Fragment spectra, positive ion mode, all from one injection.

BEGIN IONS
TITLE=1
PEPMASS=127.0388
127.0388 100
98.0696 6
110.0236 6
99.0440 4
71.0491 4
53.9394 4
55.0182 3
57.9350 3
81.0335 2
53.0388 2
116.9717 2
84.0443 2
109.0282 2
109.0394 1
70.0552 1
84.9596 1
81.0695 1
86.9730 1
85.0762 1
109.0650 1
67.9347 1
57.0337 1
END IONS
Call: The ion is C6H7O3+. Elutes at 594 s.

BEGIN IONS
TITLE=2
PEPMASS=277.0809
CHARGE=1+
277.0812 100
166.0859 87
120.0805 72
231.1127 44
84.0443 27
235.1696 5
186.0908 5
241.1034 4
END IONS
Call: Fragments with one fitting formula: 120.0805 C8H10N+, 84.0443 C4H6NO+. Possible markers: 120.0805 (phenylalanine immonium), 84.0443 (glutamate or glutamine fragment). Formula: undetermined. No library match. Elutes at 594 s.

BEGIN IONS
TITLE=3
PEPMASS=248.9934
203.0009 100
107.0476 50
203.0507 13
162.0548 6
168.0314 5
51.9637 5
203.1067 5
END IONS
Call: Ranked ion formulas (unconfirmed): C7H7Cl2N4O2+, score 0.21. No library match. Elutes at 592 s.

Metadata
Organism: Homo sapiens
Method: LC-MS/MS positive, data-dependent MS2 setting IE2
Material: plasma
Data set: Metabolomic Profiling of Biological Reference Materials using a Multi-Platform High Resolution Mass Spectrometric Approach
